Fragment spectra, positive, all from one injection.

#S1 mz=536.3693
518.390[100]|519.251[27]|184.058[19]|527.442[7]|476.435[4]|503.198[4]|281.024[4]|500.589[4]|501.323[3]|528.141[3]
Composition C27H55NO7P+; not identified further. A better scan would help confirm this. Much of the strong signal is not assigned to this ion. tR 519 s.

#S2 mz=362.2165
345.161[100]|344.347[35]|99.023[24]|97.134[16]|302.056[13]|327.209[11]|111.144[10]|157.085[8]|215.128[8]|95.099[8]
Composition C17H32NO7+; not identified further. A better scan would help confirm this. tR 625 s.

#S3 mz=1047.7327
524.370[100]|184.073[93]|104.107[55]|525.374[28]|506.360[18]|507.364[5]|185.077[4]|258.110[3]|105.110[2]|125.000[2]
Composition C52H109N2O14P2+; not identified further. Class: Glycerophospholipids. tR 548 s.
Peak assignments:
  184.073: C5H15NO4P+
  104.107: C5H14NO+

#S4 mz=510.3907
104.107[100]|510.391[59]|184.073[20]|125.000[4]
Probably LPC O-18:0, C26H56NO6P, as [M+H]+. tR 607 s.
Peak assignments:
  510.391: C26H57NO6P+ (precursor)
  184.073: C5H15NO4P+
  125.000: C2H6O4P+
  104.107: C5H14NO+

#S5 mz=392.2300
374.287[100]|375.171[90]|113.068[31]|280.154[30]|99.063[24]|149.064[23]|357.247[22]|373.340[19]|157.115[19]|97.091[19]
No formula scored well. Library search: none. tR 540 s.

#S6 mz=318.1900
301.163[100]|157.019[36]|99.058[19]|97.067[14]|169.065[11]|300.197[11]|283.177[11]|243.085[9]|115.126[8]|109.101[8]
Ion formula probably C15H28NO6+. A better scan would help confirm this. tR 590 s.
Peak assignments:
  301.163: C15H25O6+ (loss of NH3)
  283.177: C15H25NO4+•
  169.065: C12H9O+
  109.101: C8H13+

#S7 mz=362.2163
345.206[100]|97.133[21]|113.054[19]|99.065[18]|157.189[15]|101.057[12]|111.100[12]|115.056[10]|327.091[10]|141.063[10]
Composition C17H32NO7+; not identified further. A better scan would help confirm this. tR 543 s.

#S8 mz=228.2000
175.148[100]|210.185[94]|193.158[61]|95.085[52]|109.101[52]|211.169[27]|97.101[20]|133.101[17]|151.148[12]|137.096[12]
No formula scored well. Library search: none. tR 596 s.

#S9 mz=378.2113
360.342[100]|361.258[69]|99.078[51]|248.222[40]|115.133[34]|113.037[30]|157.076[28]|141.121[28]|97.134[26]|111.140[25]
By mass alone: 157.076 C10H9N2+. No formula scored well. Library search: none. tR 577 s.

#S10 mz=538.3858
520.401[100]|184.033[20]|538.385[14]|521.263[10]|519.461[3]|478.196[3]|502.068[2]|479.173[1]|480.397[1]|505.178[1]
Composition C27H57NO7P+; not identified further. A better scan would help confirm this. Much of the strong signal is not assigned to this ion. tR 612 s.

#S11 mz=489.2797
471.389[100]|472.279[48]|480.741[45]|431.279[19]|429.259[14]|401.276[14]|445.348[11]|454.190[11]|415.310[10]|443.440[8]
Ion formula probably C26H42NaO7+. A better scan would help confirm this. tR 591 s.

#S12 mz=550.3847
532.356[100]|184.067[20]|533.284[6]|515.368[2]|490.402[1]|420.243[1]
Composition C28H57NO7P+; not identified further. tR 568 s.

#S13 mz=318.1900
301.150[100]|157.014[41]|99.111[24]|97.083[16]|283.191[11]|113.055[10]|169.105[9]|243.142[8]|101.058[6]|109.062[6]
Composition C15H28NO6+; not identified further. A better scan would help confirm this. tR 629 s.

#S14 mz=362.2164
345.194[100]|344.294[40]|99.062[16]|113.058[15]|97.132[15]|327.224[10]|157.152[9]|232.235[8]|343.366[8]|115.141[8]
Composition C17H32NO7+; not identified further. A better scan would help confirm this. tR 572 s.

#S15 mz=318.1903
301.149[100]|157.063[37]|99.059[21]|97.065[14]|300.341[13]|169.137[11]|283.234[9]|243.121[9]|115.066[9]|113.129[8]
Ion formula probably C15H28NO6+. A better scan would help confirm this. Much of the strong signal is not assigned to this ion. tR 565 s.

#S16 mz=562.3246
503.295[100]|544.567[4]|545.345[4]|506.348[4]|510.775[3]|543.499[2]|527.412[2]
Composition C26H54KNO7P+; not identified further. A better scan would help confirm this. Much of the strong signal is not assigned to this ion. tR 555 s.

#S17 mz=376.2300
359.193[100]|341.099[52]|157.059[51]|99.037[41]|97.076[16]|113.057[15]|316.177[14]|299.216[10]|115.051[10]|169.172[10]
By mass alone: 97.076 C5H9N2+. No formula scored well. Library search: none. tR 527 s.

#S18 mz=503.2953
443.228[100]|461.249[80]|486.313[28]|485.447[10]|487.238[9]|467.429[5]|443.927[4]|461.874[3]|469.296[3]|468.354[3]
Mass differences fit C3H6 to 461.249. Candidate ion formulas, none certain: C24H43N2O9+ 0.12. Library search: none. tR 571 s.

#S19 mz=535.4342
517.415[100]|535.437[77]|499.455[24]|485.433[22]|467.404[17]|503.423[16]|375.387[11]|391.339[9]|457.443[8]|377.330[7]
Ion formula probably C33H59O5+. A better scan would help confirm this. Much of the strong signal is not assigned to this ion. tR 574 s.

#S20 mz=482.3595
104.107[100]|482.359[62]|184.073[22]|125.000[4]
Probably LPC O-16:0, C24H52NO6P, as [M+H]+. tR 496 s.
Peak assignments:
  482.359: C24H53NO6P+ (precursor)
  184.073: C5H15NO4P+
  125.000: C2H6O4P+
  104.107: C5H14NO+

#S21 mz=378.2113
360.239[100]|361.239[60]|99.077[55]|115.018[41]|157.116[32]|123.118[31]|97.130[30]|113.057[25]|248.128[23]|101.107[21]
Ion formula probably C17H32NO8+. A better scan would help confirm this. tR 529 s.

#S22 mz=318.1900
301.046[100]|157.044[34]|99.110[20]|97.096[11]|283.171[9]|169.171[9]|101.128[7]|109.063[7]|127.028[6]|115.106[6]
Composition C15H28NO6+; not identified further. A better scan would help confirm this. Much of the strong signal is not assigned to this ion. tR 545 s.

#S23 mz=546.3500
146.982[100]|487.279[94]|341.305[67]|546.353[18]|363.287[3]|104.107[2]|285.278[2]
Probably LPC 18:0, C26H54NO7P, as [M+Na]+. tR 529 s.
Peak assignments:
  546.353: C26H54NNaO7P+ (precursor)
  487.279: C23H45NaO7P+ (loss of C3H9N)
  341.305: C21H41O3+
  146.982: C2H5NaO4P+

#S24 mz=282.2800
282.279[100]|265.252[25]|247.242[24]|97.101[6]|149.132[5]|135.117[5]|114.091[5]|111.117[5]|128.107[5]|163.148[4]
By mass alone: 128.107 C7H14NO+, 114.091 C6H12NO+, 111.117 C8H15+, 97.101 C7H13+. No formula scored well. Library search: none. tR 578 s.

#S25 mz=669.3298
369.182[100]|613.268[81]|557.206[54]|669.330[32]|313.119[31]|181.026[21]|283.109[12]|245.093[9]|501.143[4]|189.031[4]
Mass differences fit C4H8 to 613.268. Candidate ion formulas, none certain: C34H55O9P2+ 0.18. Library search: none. tR 504 s.

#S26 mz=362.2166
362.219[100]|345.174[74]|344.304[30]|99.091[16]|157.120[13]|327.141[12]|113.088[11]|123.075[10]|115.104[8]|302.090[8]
Composition C17H32NO7+; not identified further. A better scan would help confirm this. tR 593 s.

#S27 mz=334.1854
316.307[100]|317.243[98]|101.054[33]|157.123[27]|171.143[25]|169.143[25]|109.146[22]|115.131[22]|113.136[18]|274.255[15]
Composition C15H28NO7+; not identified further. A better scan would help confirm this. tR 594 s.

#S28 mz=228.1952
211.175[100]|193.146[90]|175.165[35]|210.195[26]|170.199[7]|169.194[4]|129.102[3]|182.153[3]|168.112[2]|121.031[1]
Composition C13H26NO2+; not identified further. A better scan would help confirm this. Much of the strong signal is not assigned to this ion. tR 630 s.

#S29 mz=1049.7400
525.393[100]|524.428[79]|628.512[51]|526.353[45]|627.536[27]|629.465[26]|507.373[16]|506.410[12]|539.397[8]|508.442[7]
Ion formula probably C52H109N2O14P2+. What was isolated is the M+2 isotope of that ion. tR 551 s.

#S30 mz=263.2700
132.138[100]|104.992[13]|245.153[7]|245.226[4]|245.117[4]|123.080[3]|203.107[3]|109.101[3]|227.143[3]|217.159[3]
Ion formula probably C14H35N2O2+. tR 599 s.
Peak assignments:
  132.138: C7H18NO+

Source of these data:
Source: Homo sapiens
Instrument: LTQ Velos ETD
Method: LC-MS/MS lipidomics positive mode
Material: blood plasma
Clinical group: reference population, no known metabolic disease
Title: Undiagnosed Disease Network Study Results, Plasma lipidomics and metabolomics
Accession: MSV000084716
